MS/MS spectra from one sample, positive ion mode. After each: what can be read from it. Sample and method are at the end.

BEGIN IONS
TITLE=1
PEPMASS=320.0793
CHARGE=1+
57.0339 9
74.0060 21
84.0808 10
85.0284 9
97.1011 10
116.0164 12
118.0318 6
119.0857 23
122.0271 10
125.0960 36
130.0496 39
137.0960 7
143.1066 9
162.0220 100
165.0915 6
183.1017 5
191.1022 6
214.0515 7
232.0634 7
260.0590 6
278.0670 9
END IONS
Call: Best ion formula, uncertain: C12H18NO7S+. Estimated probability 0.78. Observed at 1.1 min.
Annotated peaks: 57.0339 C3H5O+; 74.0060 C2H4NS+; 84.0808 C5H10N+; 85.0284 C4H5O2+; 97.1011 C7H13+; 116.0164 C4H6NOS+; 118.0318 C4H8NOS+; 119.0857 C9H11+; 122.0271 C3H8NO2S+; 125.0960 C8H13O+; 130.0496 C5H8NO3+; 137.0960 C9H13O+; 143.1066 C8H15O2+; 162.0220 C5H8NO3S+; 165.0915 C10H13O2+; 183.1017 C10H15O3+; 232.0634 C9H14NO4S+ loss of C3H4O3; 260.0590 C10H14NO5S+ loss of C2H4O2

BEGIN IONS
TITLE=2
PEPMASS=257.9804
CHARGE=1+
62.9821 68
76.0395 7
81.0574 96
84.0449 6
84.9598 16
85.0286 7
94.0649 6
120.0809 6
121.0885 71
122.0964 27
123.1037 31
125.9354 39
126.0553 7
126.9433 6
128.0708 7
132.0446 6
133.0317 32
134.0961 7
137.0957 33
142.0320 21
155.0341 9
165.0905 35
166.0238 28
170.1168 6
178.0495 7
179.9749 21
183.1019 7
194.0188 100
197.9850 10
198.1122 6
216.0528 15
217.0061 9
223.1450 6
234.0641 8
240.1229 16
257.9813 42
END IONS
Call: Formula: undetermined. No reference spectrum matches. Observed at 1.2 min.

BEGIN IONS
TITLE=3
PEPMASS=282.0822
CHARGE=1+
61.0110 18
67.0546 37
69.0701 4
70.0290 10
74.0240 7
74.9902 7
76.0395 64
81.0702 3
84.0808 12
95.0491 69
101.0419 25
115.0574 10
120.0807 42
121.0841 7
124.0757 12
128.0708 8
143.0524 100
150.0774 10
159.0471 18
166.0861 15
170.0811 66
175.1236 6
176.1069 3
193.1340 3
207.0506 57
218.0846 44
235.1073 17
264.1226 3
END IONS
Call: Mass differences fit C2H5NO2 to 207.0506. Tentative formulas, best first: C10H20NO4S2+ (93% of fragment height). If right, neutral C10H19NO4S2, [M+H]+. Assuming C10H20NO4S2+: fragment formulas: 218.0846 C9H16NO3S+, 207.0506 C8H15O2S2+, 170.0811 C8H12NO3+, 166.0861 C9H12NO2+, 159.0471 C7H11O2S+, 143.0524 C7H11OS+, 128.0708 C6H10NO2+, 124.0757 C7H10NO+, 120.0807 C8H10N+, 115.0574 C6H11S+, 101.0419 C5H9S+, 95.0491 C6H7O+, 84.0808 C5H10N+, 76.0395 C2H6NO2+, 74.9902 C2H3OS+, 74.0240 C2H4NO2+, 70.0290 C3H4NO+, 67.0546 C5H7+, 61.0110 C2H5S+. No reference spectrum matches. Observed at 1.2 min.

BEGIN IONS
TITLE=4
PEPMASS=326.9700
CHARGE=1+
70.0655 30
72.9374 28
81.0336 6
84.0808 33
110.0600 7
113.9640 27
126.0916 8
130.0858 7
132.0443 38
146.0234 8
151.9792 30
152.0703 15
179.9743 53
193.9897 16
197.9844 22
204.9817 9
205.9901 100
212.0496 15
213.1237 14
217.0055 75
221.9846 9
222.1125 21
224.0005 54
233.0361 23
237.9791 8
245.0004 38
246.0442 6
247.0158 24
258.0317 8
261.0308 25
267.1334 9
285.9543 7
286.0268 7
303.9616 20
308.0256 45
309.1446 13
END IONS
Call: Fragments with one fitting formula: 126.0916 C7H12NO+, 110.0600 C6H8NO+, 84.0808 C5H10N+, 81.0336 C5H5O+, 70.0655 C4H8N+. Often a marker: 84.0808 (lysine or pipecolate immonium), 70.0655 (proline immonium); isomers are possible. Formula: undetermined. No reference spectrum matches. Observed at 1.2 min.

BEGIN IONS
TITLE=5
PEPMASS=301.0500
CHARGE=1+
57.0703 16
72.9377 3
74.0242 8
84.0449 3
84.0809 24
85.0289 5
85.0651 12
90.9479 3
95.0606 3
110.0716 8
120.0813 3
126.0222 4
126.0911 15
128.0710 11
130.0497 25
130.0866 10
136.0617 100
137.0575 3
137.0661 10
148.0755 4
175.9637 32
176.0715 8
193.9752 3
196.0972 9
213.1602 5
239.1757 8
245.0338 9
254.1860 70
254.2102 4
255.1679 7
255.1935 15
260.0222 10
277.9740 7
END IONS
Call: Fragments with one fitting formula: 136.0617 C5H6N5+, 130.0497 C5H8NO3+, 128.0710 C6H10NO2+, 126.0911 C7H12NO+, 85.0651 C5H9O+, 84.0809 C5H10N+, 74.0242 C2H4NO2+, 57.0703 C4H9+. Often a marker: 136.0617 (protonated adenine), 84.0809 (lysine or pipecolate immonium); isomers are possible. Formula: undetermined. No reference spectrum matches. Observed at 1.1 min.

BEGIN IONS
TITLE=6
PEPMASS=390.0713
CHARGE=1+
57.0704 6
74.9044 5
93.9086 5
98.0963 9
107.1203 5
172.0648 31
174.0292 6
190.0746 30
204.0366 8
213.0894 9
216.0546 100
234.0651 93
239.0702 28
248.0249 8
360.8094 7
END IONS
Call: Tentative formulas, best first: C15H15F3N3O4S+ (85% of fragment height). If right, neutral C15H14F3N3O4S, [M+H]+. Assuming C15H15F3N3O4S+: main product ions: 204.0366 C10H4F2N3+, 98.0963 C6H12N+, 57.0704 C4H9+. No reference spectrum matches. Observed at 1.0 min.

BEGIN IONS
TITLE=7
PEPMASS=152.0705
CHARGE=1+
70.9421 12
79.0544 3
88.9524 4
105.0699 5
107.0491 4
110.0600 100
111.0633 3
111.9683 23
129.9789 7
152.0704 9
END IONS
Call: Likely Acetaminophen, CC(=O)Nc1ccc(O)cc1 (C8H9NO2, [M+H]+). Estimated probability 0.71. Observed at 1.3 min.
Structure candidates for C8H9NO2 [M+H]+, most likely first: Acetaminophen, CC(=O)Nc1ccc(O)cc1 0.71; 2-Acetamidophenol, CC(=O)Nc1ccccc1O 0.05; something else 0.24
Annotated peaks: 107.0491 C7H7O+ loss of CH3NO; 110.0600 C6H8NO+ loss of C2H2O; 152.0704 C8H10NO2+ precursor

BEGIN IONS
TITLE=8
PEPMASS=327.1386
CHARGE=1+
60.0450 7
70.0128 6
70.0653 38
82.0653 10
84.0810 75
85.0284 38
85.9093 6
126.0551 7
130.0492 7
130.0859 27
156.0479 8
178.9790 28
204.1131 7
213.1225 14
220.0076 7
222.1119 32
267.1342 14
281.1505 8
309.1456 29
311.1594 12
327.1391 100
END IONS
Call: Fragments with one fitting formula: 130.0859 C6H12NO2+, 126.0551 C6H8NO2+, 85.0284 C4H5O2+, 84.0810 C5H10N+, 82.0653 C5H8N+, 70.0653 C4H8N+. Often a marker: 84.0810 (lysine or pipecolate immonium), 70.0653 (proline immonium); isomers are possible. Formula: undetermined. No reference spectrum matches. Observed at 1.1 min.

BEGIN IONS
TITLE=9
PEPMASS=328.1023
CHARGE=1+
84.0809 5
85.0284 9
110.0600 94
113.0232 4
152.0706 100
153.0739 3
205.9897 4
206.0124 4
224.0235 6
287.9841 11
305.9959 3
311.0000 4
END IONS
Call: [M+H]+ of C14H17NO8; probably Acetaminophen glucuronide, CC(=O)Nc1ccc(OC2OC(C(=O)O)C(O)C(O)C2O)cc1 or a near isomer. Class: Organooxygen compounds. Estimated probability 0.70. Observed at 1.3 min.
Structure candidates for C14H17NO8 [M+H]+, most likely first: Acetaminophen glucuronide, CC(=O)Nc1ccc(OC2OC(C(=O)O)C(O)C(O)C2O)cc1 0.70; something else 0.30
Annotated peaks: 84.0809 C5H10N+; 85.0284 C4H5O2+; 110.0600 C6H8NO+; 152.0706 C8H10NO2+

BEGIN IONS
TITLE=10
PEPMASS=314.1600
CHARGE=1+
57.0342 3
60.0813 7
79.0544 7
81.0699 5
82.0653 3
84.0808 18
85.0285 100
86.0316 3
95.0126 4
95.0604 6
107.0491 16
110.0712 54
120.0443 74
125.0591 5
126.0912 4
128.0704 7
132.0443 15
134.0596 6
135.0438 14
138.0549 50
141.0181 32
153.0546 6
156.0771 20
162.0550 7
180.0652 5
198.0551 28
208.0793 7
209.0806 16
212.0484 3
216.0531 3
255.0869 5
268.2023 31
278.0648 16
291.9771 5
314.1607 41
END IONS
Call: Fragments with one fitting formula: 156.0771 C6H10N3O2+, 153.0546 C8H9O3+, 141.0181 C6H5O4+, 138.0549 C7H8NO2+, 128.0704 C6H10NO2+, 110.0712 C5H8N3+, 107.0491 C7H7O+, 95.0604 C5H7N2+, 85.0285 C4H5O2+, 84.0808 C5H10N+, 79.0544 C6H7+, 60.0813 C3H10N+. Often a marker: 110.0712 (histidine immonium), 85.0285 (the acylcarnitine marker), 84.0808 (lysine or pipecolate immonium); isomers are possible. Formula: undetermined. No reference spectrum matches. Observed at 1.2 min.

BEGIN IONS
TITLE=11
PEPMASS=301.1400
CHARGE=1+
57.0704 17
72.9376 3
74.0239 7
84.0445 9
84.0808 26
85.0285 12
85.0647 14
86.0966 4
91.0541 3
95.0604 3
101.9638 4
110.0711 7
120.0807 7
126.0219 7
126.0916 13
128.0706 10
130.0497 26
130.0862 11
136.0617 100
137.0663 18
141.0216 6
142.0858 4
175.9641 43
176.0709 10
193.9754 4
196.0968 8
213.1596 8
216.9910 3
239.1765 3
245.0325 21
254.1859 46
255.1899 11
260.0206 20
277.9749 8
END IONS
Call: Fragments with one fitting formula: 136.0617 C5H6N5+, 130.0862 C6H12NO2+, 130.0497 C5H8NO3+, 128.0706 C6H10NO2+, 126.0916 C7H12NO+, 120.0807 C8H10N+, 110.0711 C5H8N3+, 85.0647 C5H9O+, 85.0285 C4H5O2+, 84.0808 C5H10N+, 84.0445 C4H6NO+, 74.0239 C2H4NO2+, 57.0704 C4H9+. Often a marker: 136.0617 (protonated adenine), 84.0808 (lysine or pipecolate immonium); isomers are possible. Formula: undetermined. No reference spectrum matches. Observed at 1.1 min.

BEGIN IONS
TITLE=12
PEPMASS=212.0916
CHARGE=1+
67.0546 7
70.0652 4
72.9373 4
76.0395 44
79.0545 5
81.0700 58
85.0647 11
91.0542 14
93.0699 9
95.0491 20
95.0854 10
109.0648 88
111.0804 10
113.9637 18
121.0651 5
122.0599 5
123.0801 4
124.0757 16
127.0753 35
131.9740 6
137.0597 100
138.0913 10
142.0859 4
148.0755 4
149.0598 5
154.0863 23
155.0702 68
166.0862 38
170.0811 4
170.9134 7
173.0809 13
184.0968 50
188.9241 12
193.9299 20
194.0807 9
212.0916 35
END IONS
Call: A weak lead: FA 8:2;O2 amide of glycine, C10H15NO5, [M+H-H2O]+. Estimated probability 0.61. Observed at 1.1 min.
Annotated peaks: 67.0546 C5H7+; 70.0652 C4H8N+; 76.0395 C2H6NO2+; 79.0545 C6H7+; 81.0700 C6H9+; 85.0647 C5H9O+; 91.0542 C7H7+; 93.0699 C7H9+; 95.0491 C6H7O+; 95.0854 C7H11+; 109.0648 C7H9O+; 111.0804 C7H11O+; 121.0651 C8H9O+ loss of C2H5NO3; 122.0599 C7H8NO+ loss of C3H6O3; 123.0801 C8H11O+ loss of C2H3NO3; 124.0757 C7H10NO+ loss of C3H4O3; 127.0753 C7H11O2+ loss of C3H3NO2; 137.0597 C8H9O2+ loss of C2H5NO2; 138.0913 C8H12NO+ loss of C2H2O3; 142.0859 C7H12NO2+ loss of C3H2O2; 149.0598 C9H9O2+ loss of CH5NO2; 154.0863 C8H12NO2+ loss of C2H2O2; 155.0702 C8H11O3+ loss of C2H3NO; 166.0862 C9H12NO2+ loss of CH2O2; 173.0809 C8H13O4+ loss of C2HN; 184.0968 C9H14NO3+ loss of CO; 194.0807 C10H12NO3+ loss of H2O; 212.0916 C10H14NO4+ precursor

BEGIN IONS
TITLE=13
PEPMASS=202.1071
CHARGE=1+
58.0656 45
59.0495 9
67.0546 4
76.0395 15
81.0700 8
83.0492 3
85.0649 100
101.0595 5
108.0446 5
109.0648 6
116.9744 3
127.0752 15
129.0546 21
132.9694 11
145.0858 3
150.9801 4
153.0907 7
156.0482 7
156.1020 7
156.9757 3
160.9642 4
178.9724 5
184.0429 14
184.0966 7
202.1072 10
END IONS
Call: Best ion formula, uncertain: C9H16NO4+. The call may need more than this one scan. Estimated probability 0.84. Observed at 1.1 min.
Annotated peaks: 58.0656 C3H8N+; 59.0495 C3H7O+; 67.0546 C5H7+; 76.0395 C2H6NO2+; 81.0700 C6H9+; 85.0649 C5H9O+; 101.0595 C5H9O2+; 108.0446 C6H6NO+ loss of C3H10O3; 109.0648 C7H9O+ loss of C2H7NO3; 127.0752 C7H11O2+ loss of C2H5NO2; 129.0546 C6H9O3+ loss of C3H7NO; 156.1020 C8H14NO2+ loss of CH2O2; 184.0966 C9H14NO3+ loss of H2O; 202.1072 C9H16NO4+ precursor

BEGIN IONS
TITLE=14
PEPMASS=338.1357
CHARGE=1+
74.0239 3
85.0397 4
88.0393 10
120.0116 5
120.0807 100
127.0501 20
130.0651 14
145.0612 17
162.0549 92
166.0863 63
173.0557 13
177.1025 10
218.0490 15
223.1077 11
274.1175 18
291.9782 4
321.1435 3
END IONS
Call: Tentatively Asp-Gly-Phe, NC(CC(=O)O)C(=O)NCC(=O)NC(Cc1ccccc1)C(=O)O or a related isomer (C15H19N3O6, [M+H]+). Estimated probability 0.51. Observed at 1.2 min.
Structure candidates for C15H19N3O6 [M+H]+, most likely first: Asp-Gly-Phe, NC(CC(=O)O)C(=O)NCC(=O)NC(Cc1ccccc1)C(=O)O 0.13; Gly-Asp-Phe, NCC(=O)NC(CC(=O)O)C(=O)NC(Cc1ccccc1)C(=O)O 0.03; something else 0.84
Annotated peaks: 85.0397 C3H5N2O+; 88.0393 C3H6NO2+; 120.0807 C8H10N+; 127.0501 C5H7N2O2+; 130.0651 C9H8N+; 145.0612 C5H9N2O3+; 162.0549 C9H8NO2+; 166.0863 C9H12NO2+; 173.0557 C6H9N2O4+; 177.1025 C10H13N2O+; 223.1077 C11H15N2O3+

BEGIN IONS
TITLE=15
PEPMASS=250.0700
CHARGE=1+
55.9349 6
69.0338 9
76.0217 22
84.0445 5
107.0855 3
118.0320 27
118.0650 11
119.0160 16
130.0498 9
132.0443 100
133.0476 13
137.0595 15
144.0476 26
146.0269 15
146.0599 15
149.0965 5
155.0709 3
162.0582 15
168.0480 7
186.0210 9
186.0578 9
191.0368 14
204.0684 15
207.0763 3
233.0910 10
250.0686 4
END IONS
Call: Fragments with one fitting formula: 130.0498 C5H8NO3+, 118.0650 C8H8N+, 84.0445 C4H6NO+, 69.0338 C4H5O+. Tentative formulas, best first: C12H12NO5+ (34% of fragment height). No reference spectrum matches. Observed at 1.3 min.

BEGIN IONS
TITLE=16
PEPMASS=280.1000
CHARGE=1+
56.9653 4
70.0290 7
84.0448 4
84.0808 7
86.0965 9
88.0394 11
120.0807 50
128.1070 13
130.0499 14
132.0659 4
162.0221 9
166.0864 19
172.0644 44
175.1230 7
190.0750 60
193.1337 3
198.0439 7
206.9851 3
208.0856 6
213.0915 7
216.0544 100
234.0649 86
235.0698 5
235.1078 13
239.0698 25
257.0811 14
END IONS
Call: Fragments with one fitting formula: 166.0864 C9H12NO2+, 130.0499 C5H8NO3+, 128.1070 C7H14NO+, 120.0807 C8H10N+, 88.0394 C3H6NO2+, 86.0965 C5H12N+, 84.0808 C5H10N+, 70.0290 C3H4NO+. Often a marker: 120.0807 (phenylalanine immonium); isomers are possible. Formula: undetermined. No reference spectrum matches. Observed at 1.0 min.

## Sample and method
Organism: Mus musculus
Instrument: Q Exactive
Run details: material: serum; extract: methanol-water (4:1); strain: C57BL/6N; treatment: control (no sleep deprivation); health: healthy; method: C18 reverse phase, positive mode, Q Exactive
Project: ONR Primary - plasma
Tags: sleep, GNPS, plasma, metabolomics
